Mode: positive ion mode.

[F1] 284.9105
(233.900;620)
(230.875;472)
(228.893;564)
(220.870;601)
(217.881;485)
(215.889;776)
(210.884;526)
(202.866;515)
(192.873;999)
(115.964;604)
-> Likely inorganic or metal-containing ion. Estimated probability 0.80. RT 638 s.

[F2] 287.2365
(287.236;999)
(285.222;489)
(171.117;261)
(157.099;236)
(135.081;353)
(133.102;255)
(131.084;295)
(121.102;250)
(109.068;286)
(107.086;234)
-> Ion formula C20H31O+; adduct and structure open. Estimated probability 0.94. RT 503 s.
Annotated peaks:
- 107.086 = C8H11+
- 121.102 = C9H13+
- 131.084 = C10H11+
- 133.102 = C10H13+
- 135.081 = C9H11O+
- 171.117 = C13H15+
- 287.236 = precursor

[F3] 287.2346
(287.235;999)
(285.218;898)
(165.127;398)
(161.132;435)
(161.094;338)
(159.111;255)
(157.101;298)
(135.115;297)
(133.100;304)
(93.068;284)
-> Best ion formula, uncertain: C20H31O+. Estimated probability 0.87. RT 570 s.
Annotated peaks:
- 133.100 = C10H13+
- 135.115 = C10H15+
- 157.101 = C12H13+
- 161.132 = C12H17+
- 165.127 = C11H17O+
- 287.235 = precursor

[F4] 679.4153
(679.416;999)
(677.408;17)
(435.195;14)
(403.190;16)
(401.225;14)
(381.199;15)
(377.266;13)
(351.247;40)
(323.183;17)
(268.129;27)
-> Tentatively CC(C)(C)c1cc(CCC(=O)OCC(CO)(CO)COC(=O)CCc2cc(C(C)(C)C)c(O)c(C(C)(C)C)c2)cc(C(C)(C)C)c1O (C39H60O8, [M+Na]+). This ion alone may not settle the call. Estimated probability 0.59. RT 495 s.
Annotated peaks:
- 351.247 = C19H36NaO4+
- 403.190 = C24H28NaO4+
- 435.195 = C21H32NaO8+
- 679.416 = precursor

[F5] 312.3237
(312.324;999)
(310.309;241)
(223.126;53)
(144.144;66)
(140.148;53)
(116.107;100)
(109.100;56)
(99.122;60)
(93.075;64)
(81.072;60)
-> Candidate ion formulas, none certain: C20H42NO+ (score 0.21, explains 35%). Small ions: 81.072 C6H9+. RT 553 s.

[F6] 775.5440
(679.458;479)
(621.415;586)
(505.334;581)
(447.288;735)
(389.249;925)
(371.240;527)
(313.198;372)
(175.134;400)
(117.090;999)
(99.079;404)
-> Best ion formula, uncertain: C42H80O10P+. This scan alone may not settle the call. Estimated probability 0.73. RT 579 s.
Annotated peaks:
- 99.079 = C6H11O+
- 117.090 = C6H13O2+
- 175.134 = C9H19O3+
- 447.288 = C23H44O6P+
- 621.415 = C32H62O9P+
- 679.458 = C35H68O10P+ (C7H12 lost)

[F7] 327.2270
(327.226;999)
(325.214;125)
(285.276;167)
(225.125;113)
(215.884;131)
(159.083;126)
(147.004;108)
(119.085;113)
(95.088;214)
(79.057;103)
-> Best ion formula, uncertain: C20H32NaO2+. This ion alone may not settle the call. RT 562 s.

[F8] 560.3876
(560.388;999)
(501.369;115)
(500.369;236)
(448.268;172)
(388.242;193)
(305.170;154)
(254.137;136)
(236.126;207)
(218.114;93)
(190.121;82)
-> Ion C31H55NNaO6+, likely [M+Na]+ of C31H55NO6; structure open. Estimated probability 0.79. RT 564 s.
Annotated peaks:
- 218.114 = C11H17NNaO2+
- 305.170 = C16H26NaO4+
- 388.242 = C21H35NNaO4+
- 448.268 = C23H39NNaO6+
- 500.369 = C29H51NNaO4+ (C2H4O2 lost)
- 560.388 = precursor

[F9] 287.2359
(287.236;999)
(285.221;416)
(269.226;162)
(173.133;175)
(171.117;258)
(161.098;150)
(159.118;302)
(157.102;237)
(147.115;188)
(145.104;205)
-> Ion formula C20H31O+; adduct and structure open. Estimated probability 1.00. RT 489 s.
Annotated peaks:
- 147.115 = C11H15+
- 157.102 = C12H13+
- 159.118 = C12H15+
- 161.098 = C11H13O+
- 171.117 = C13H15+
- 173.133 = C13H17+
- 269.226 = C20H29+ (H2O lost)
- 287.236 = precursor

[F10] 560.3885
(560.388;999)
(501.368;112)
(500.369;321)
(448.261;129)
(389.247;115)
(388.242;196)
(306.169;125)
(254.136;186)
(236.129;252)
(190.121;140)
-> Ion C31H55NNaO6+, likely [M+Na]+ of C31H55NO6; structure open. Estimated probability 0.80. RT 563 s.
Annotated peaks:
- 236.129 = C13H18NO3+
- 254.136 = C11H21NNaO4+
- 388.242 = C21H35NNaO4+
- 500.369 = C29H51NNaO4+ (C2H4O2 lost)
- 560.388 = precursor

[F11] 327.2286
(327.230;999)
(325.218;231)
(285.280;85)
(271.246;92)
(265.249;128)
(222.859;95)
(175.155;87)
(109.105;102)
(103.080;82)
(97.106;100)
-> Unassigned. RT 530 s.

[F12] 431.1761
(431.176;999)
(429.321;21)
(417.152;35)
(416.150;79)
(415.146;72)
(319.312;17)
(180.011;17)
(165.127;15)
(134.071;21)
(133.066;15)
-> No confident match or formula. RT 571 s.

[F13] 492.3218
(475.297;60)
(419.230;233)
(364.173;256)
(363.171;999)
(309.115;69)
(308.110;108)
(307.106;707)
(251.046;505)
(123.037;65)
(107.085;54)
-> Tentatively bis(2,4-ditert-butylphenyl) hydrogen phosphate, CC(C)(C)c1ccc(OP(=O)(O)Oc2ccc(C(C)(C)C)cc2C(C)(C)C)c(C(C)(C)C)c1 (C28H43O4P, [M+NH4]+). Class: Organic phosphoric acids and derivatives. Estimated probability 0.60. RT 492 s.
Chance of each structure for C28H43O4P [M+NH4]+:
- bis(2,4-ditert-butylphenyl) hydrogen phosphate, CC(C)(C)c1ccc(OP(=O)(O)Oc2ccc(C(C)(C)C)cc2C(C)(C)C)c(C(C)(C)C)c1: 0.60
- bis(2,6-ditert-butylphenyl) hydrogen phosphate, CC(C)(C)c1cccc(C(C)(C)C)c1OP(=O)(O)Oc1c(C(C)(C)C)cccc1C(C)(C)C: 0.04
- bis(3,5-ditert-butylphenyl) hydrogen phosphate, CC(C)(C)c1cc(OP(=O)(O)Oc2cc(C(C)(C)C)cc(C(C)(C)C)c2)cc(C(C)(C)C)c1: 0.03
- not listed: 0.33
Annotated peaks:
- 107.085 = C8H11+
- 251.046 = C12H12O4P+
- 307.106 = C16H20O4P+
- 363.171 = C20H28O4P+
- 419.230 = C24H36O4P+ (C4H11N lost)
- 475.297 = C28H44O4P+ (NH3 lost)

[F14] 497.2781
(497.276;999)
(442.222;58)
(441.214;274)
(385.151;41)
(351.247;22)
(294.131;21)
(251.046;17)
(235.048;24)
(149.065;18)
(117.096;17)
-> Tentatively bis(2,4-ditert-butylphenyl) hydrogen phosphate, CC(C)(C)c1ccc(OP(=O)(O)Oc2ccc(C(C)(C)C)cc2C(C)(C)C)c(C(C)(C)C)c1 (C28H43O4P, [M+Na]+). Class: Organic phosphoric acids and derivatives. This ion alone may not settle the call. Estimated probability 0.54. RT 489 s.
Annotated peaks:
- 235.048 = C10H13NaO3P+
- 385.151 = C20H27NaO4P+
- 441.214 = C24H35NaO4P+ (C4H8 lost)
- 497.276 = precursor

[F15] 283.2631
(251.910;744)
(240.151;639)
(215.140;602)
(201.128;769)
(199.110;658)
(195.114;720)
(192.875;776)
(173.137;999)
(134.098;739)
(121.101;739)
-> Best ion formula, uncertain: C18H35O2+. This scan alone may not settle the call. Some main peaks are unassigned, so the spectrum may be mixed. RT 589 s.

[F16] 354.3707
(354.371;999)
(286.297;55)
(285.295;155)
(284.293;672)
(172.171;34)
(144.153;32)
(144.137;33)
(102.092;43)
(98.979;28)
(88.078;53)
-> Likely amylamine-C18:0, CCCCCCCCCCCCCCCCCC(=O)NCCCCC or a close isomer (C23H47NO, [M+H]+). Estimated probability 0.75. RT 591 s.
Chance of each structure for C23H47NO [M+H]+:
- amylamine-C18:0, CCCCCCCCCCCCCCCCCC(=O)NCCCCC: 0.13
- N-(3-methylbutyl)octadecanamide, CCCCCCCCCCCCCCCCCC(=O)NCCC(C)C: 0.10
- N-undecyldodecanamide, CCCCCCCCCCCNC(=O)CCCCCCCCCCC: 0.06
- not listed: 0.71
Annotated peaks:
- 102.092 = C5H12NO+
- 144.137 = C8H18NO+
- 172.171 = C10H22NO+
- 284.293 = C18H38NO+ (C5H10 lost)
- 354.371 = precursor

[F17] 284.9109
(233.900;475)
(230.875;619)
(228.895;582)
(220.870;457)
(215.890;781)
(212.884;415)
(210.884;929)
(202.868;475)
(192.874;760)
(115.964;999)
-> Likely inorganic or metal-containing ion. Estimated probability 0.80. RT 671 s.

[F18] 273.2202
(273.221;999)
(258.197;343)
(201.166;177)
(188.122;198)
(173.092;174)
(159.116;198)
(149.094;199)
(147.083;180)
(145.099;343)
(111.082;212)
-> Best ion formula, uncertain: C19H29O+. RT 489 s.

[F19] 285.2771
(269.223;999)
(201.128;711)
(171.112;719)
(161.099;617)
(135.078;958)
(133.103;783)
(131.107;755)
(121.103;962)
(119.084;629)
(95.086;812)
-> Best ion formula, uncertain: C18H37O2+. This scan alone may not settle the call. Some main peaks are unassigned, so the spectrum may be mixed. RT 556 s.

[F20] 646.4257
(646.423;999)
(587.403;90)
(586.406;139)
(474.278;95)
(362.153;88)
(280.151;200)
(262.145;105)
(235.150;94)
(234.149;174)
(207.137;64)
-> Best ion formula, uncertain: C35H61NNaO8+. This scan alone may not settle the call. Estimated probability 0.73. RT 557 s.
Annotated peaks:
- 235.150 = C18H19+
- 262.145 = C15H20NO3+
- 280.151 = C13H23NNaO4+
- 362.153 = C17H25NNaO6+
- 474.278 = C25H41NNaO6+
- 586.406 = C33H57NNaO6+ (C2H4O2 lost)
- 646.423 = precursor

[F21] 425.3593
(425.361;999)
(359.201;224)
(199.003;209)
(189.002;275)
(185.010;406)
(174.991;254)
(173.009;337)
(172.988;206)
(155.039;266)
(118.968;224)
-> Unknown. RT 678 s.

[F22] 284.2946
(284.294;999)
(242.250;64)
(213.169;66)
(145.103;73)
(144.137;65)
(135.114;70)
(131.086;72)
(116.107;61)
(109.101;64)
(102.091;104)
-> Best ion formula, uncertain: C18H38NO+. RT 526 s.

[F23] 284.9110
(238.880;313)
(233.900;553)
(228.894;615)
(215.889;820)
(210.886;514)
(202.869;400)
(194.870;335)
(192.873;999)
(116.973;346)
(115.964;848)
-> Likely inorganic or metal-containing ion. Estimated probability 0.80. RT 702 s.

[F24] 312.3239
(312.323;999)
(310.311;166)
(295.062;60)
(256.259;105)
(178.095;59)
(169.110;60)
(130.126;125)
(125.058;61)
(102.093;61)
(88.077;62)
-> Best ion formula, uncertain: C20H42NO+. This scan alone may not settle the call. RT 579 s.

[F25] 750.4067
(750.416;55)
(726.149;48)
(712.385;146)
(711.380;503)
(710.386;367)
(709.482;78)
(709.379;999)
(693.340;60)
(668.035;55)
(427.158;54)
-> Candidate ion formulas, none certain: C39H60NO13+ (score 0.12, explains 85%). RT 792 s.

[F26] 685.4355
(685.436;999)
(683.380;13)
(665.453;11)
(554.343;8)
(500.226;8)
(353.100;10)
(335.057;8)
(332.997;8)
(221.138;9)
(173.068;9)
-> Best ion formula, uncertain: C42H63NaO4P+. This ion alone may not settle the call. RT 692 s.

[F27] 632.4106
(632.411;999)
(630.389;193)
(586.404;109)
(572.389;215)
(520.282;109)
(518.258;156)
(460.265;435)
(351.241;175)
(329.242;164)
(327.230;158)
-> Best ion formula, uncertain: C34H59NNaO8+. This scan alone may not settle the call. Estimated probability 0.73. RT 521 s.
Annotated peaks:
- 329.242 = C20H34NaO2+
- 460.265 = C24H39NNaO6+
- 520.282 = C26H43NNaO8+
- 572.389 = C32H55NNaO6+ (C2H4O2 lost)
- 586.404 = C33H57NNaO6+ (CH2O2 lost)
- 632.411 = precursor

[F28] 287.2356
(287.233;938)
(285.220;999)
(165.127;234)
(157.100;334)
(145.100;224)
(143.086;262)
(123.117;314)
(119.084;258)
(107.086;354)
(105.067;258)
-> Candidate ion formulas, none certain: C20H31O+ (score 0.65, explains 82%). If C20H31O+: assigned ions: 165.127 C11H17O+, 157.100 C12H13+, 145.100 C11H13+, 143.086 C11H11+, 123.117 C9H15+, 119.084 C9H11+, 107.086 C8H11+. RT 600 s.

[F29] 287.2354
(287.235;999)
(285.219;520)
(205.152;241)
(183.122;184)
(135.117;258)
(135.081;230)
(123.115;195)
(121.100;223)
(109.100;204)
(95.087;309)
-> Best ion formula, uncertain: C20H31O+. RT 552 s.

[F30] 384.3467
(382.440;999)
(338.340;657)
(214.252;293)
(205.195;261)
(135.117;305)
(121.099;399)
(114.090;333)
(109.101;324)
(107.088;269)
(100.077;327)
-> Best ion formula, uncertain: C23H46NO3+. Estimated probability 0.58. RT 524 s.
Annotated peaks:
- 100.077 = C5H10NO+
- 109.101 = C8H13+
- 114.090 = C6H12NO+
- 121.099 = C9H13+
- 135.117 = C10H15+
- 205.195 = C15H25+
- 214.252 = C14H32N+
- 338.340 = C22H44NO+ (CH2O2 lost)

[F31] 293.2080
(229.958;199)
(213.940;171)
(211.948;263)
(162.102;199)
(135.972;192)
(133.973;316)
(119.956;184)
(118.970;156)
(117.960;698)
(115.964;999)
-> Unknown. RT 707 s.

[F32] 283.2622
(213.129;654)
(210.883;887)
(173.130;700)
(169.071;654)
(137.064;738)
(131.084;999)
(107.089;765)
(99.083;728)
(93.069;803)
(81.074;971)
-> Best ion formula, uncertain: C18H35O2+. Some main peaks are unassigned, so the spectrum may be mixed. RT 550 s.

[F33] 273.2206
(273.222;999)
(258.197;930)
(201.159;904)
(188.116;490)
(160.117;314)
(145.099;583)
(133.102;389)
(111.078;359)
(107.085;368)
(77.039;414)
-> Best ion formula, uncertain: C19H29O+. Some main peaks are unassigned, so the spectrum may be mixed. RT 488 s.

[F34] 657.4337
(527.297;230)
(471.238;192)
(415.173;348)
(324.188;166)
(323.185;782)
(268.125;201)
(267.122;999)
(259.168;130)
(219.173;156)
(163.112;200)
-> Tentatively CC(C)(C)c1cc(CCC(=O)OCC(CO)(CO)COC(=O)CCc2cc(C(C)(C)C)c(O)c(C(C)(C)C)c2)cc(C(C)(C)C)c1O (C39H60O8, [M+H]+). Class: Benzene and substituted derivatives. Estimated probability 0.63. RT 497 s.
Chance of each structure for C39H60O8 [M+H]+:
- CC(C)(C)c1cc(CCC(=O)OCC(CO)(CO)COC(=O)CCc2cc(C(C)(C)C)c(O)c(C(C)(C)C)c2)cc(C(C)(C)C)c1O: 0.63
- CC(C)(C)c1cc(CCC(=O)OCC(C)(COC(=O)CCc2cc(C(C)(C)C)c(O)c(C(C)(C)C)c2)C(O)O)cc(C(C)(C)C)c1O: 0.07
- not listed: 0.30
Annotated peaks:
- 163.112 = C11H15O+
- 219.173 = C15H23O+
- 259.168 = C17H23O2+
- 267.122 = C14H19O5+
- 323.185 = C18H27O5+
- 415.173 = C23H27O7+
- 471.238 = C27H35O7+
- 527.297 = C31H43O7+

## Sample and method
Source given for the study: environmental samples
Instrument: maXis
Preparation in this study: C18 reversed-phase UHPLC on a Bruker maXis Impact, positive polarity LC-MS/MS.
Material: bacterial isolate
Setting: cave
Project: Cave Bacteria Metabolic Profiling
